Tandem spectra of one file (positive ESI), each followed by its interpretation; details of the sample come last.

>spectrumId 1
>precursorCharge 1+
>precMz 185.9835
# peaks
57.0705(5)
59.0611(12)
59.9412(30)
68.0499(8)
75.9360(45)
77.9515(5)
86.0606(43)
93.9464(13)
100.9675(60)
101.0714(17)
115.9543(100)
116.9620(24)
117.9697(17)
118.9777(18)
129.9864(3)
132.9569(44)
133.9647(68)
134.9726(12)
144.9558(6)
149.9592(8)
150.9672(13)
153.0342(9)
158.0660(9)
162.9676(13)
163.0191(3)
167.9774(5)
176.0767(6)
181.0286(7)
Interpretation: Reads as inorganic or metal-containing ion. tR 0.5 min.

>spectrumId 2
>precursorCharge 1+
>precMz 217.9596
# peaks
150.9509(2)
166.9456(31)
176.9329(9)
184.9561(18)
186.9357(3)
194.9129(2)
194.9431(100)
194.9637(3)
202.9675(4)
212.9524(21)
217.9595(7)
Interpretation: Reads as inorganic or metal-containing ion. tR 0.6 min.

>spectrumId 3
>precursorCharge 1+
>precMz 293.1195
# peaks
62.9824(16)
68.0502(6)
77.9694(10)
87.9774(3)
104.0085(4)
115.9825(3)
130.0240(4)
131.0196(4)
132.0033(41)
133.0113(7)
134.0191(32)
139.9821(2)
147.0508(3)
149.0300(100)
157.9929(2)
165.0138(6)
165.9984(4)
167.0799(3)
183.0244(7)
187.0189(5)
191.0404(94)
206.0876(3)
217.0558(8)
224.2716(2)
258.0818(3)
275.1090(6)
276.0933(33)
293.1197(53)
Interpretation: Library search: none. Formula candidates: C11H22ClN4OS+ 0.08. Neutral losses: NH3 to 276.0933. tR 0.6 min.

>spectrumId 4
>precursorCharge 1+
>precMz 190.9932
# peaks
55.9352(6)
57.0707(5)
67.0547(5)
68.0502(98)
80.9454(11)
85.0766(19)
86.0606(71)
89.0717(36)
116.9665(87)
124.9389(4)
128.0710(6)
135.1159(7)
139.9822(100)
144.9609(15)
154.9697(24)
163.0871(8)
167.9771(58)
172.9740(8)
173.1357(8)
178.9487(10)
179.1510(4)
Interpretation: Reads as inorganic or metal-containing ion. A better scan would help confirm this. tR 0.6 min.

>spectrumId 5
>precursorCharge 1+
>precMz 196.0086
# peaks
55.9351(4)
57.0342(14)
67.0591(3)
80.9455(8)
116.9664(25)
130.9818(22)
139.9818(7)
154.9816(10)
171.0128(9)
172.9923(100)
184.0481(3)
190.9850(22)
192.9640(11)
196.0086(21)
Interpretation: Reads as inorganic or metal-containing ion. tR 0.4 min.

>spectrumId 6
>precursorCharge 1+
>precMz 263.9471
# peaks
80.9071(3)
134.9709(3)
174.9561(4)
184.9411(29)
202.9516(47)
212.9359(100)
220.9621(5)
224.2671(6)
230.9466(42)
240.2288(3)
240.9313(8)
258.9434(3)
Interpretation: Reads as inorganic or metal-containing ion. tR 0.5 min.

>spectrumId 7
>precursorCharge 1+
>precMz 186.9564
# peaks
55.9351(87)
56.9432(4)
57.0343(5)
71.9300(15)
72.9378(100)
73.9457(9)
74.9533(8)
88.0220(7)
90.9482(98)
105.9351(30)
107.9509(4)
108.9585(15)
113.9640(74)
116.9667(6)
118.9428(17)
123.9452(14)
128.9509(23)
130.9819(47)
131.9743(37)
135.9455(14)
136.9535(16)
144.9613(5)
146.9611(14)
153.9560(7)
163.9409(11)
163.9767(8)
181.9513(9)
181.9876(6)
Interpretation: Reads as inorganic or metal-containing ion. tR 0.4 min.

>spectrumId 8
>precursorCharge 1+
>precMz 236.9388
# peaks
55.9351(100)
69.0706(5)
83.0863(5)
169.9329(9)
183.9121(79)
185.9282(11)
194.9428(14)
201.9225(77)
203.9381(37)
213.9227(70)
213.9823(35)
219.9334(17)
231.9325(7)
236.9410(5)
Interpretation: Reads as inorganic or metal-containing ion. tR 0.6 min.

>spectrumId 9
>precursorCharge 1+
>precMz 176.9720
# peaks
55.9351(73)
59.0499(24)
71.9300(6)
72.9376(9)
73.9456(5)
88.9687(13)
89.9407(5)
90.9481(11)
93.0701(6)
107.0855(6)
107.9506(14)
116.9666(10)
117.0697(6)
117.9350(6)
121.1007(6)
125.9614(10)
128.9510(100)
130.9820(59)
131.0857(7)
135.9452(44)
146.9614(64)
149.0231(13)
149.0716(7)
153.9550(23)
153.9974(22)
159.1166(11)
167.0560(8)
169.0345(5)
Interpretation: Reads as inorganic or metal-containing ion. tR 0.4 min.

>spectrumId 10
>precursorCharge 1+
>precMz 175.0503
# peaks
53.9398(2)
77.8905(2)
104.9716(2)
105.9802(3)
126.9558(3)
128.9871(2)
129.0571(2)
132.0445(13) = C8H6NO+ (HNCO lost)
133.0394(3) = C7H5N2O+ (C2H2O lost)
133.0838(2)
134.0241(3) = C7H4NO2+ (C2H3N lost)
142.9621(2)
147.0553(41) = C8H7N2O+ (CO lost)
157.0407(5) = C9H5N2O+ (H2O lost)
160.0636(5)
161.0477(4)
175.0503(100) = C9H7N2O2+ precursor
Interpretation: [M+H]+ of C9H6N2O2, probably Toluene diisocyanate, Cc1ccc(N=C=O)cc1N=C=O. tR 0.6 min.
Candidates for C9H6N2O2 [M+H]+, with the chance of each: 72% Toluene diisocyanate, Cc1ccc(N=C=O)cc1N=C=O; 11% toluene 2,6-diisocyanate, Cc1c(N=C=O)cccc1N=C=O; 17% not listed

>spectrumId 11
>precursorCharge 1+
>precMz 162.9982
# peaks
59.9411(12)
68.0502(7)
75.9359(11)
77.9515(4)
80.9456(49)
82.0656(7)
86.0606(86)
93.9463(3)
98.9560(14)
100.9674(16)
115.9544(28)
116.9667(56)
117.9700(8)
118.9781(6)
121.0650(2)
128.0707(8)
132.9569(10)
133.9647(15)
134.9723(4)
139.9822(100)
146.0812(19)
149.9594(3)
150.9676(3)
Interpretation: Reads as inorganic or metal-containing ion. tR 0.5 min.

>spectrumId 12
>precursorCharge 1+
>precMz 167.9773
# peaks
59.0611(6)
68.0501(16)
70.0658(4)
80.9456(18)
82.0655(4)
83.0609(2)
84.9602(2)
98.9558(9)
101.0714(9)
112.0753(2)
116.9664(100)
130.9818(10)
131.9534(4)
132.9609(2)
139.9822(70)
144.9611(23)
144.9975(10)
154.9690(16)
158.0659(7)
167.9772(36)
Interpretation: Reads as inorganic or metal-containing ion. tR 0.5 min.

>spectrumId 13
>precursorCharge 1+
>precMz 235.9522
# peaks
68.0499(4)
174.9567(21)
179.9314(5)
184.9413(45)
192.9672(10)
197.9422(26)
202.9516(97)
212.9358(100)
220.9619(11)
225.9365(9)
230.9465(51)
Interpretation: Reads as inorganic or metal-containing ion. tR 0.5 min.

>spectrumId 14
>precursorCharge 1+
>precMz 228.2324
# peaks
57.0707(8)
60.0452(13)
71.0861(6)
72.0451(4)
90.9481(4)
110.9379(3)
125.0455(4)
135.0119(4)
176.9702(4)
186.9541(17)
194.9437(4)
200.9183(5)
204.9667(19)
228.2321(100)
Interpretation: Best ion formula, uncertain: C14H30NO+. tR 0.5 min.

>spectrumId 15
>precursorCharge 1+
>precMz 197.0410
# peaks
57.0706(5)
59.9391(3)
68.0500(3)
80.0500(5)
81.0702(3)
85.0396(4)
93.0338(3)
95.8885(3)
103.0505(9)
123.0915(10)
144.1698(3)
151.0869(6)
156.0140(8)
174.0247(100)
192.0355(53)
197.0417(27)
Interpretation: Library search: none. No formula scored well. tR 0.5 min.

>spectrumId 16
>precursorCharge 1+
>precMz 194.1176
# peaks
58.0659(26) = C3H8N+
82.9337(6)
88.0430(4)
107.0497(5) = C7H7O+ (C4H9NO lost)
128.9865(4)
135.0441(100) = C8H7O2+ (C3H9N lost)
141.9707(10)
149.0592(6) = C9H9O2+ (C2H7N lost)
170.9976(7)
194.1174(48) = C11H16NO2+ precursor
Interpretation: [M]+ of C11H16NO2; best candidate, uncertain: (4-carboxyphenyl)methyl-trimethylazanium, C[N+](C)(C)Cc1ccc(C(=O)O)cc1. tR 0.6 min.
Candidates for C11H16NO2 [M]+, with the chance of each: 56% (4-carboxyphenyl)methyl-trimethylazanium, C[N+](C)(C)Cc1ccc(C(=O)O)cc1; 6% (3-carboxyphenyl)methyl-trimethylazanium, C[N+](C)(C)Cc1cccc(C(=O)O)c1; 38% not listed

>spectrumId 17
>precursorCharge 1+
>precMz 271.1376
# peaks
68.0502(3)
82.0270(37) = C2H5NNaO+
85.0768(2)
108.0425(4)
110.0213(3)
125.0688(8) = C4H10N2NaO+
127.0477(14) = C3H8N2NaO2+
150.0529(8) = C6H9NNaO2+
159.0625(2)
167.0657(4)
167.0794(12) = C6H12N2NaO2+
168.0630(4)
169.0585(100) = C5H10N2NaO3+
184.1061(8) = C6H15N3NaO2+ (C3H5NO2 lost)
185.0746(3)
185.0902(8) = C6H14N2NaO3+ (C3H6N2O lost)
186.9545(2)
195.0975(3)
212.1255(3)
213.1319(6) = C7H18N4NaO2+ (C2H2O2 lost)
219.8896(6)
236.1010(7)
237.8996(4)
254.1113(47) = C9H17N3NaO4+ (NH3 lost)
271.1365(34) = C9H20N4NaO4+ precursor
Interpretation: [M+Na]+ of C9H20N4O4, probably Negamycin, CN(CC(=O)O)NC(=O)CC(N)CC(O)CN. tR 0.5 min.
Candidates for C9H20N4O4 [M+Na]+, with the chance of each: 75% Negamycin, CN(CC(=O)O)NC(=O)CC(N)CC(O)CN; 25% not listed

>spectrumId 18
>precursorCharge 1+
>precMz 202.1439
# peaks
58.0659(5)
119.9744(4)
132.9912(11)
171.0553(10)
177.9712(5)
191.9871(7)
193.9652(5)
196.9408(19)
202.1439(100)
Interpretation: The ion is C10H20NO3+. May be an in-source fragment. tR 0.6 min.

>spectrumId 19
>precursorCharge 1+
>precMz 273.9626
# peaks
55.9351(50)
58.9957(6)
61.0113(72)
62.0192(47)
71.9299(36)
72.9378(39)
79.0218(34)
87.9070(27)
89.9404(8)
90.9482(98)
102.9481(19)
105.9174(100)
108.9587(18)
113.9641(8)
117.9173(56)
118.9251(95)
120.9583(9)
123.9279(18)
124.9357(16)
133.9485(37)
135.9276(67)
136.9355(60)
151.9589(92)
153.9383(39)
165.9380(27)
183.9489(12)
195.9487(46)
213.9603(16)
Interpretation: Reads as inorganic or metal-containing ion. tR 0.7 min.

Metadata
Instrument: Q Exactive HF
Preparation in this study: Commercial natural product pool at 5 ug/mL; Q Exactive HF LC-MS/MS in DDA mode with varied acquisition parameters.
Sample: method: DDA, NCE 40; material: commercial natural products pool; dose: 5 ug/mL
Project: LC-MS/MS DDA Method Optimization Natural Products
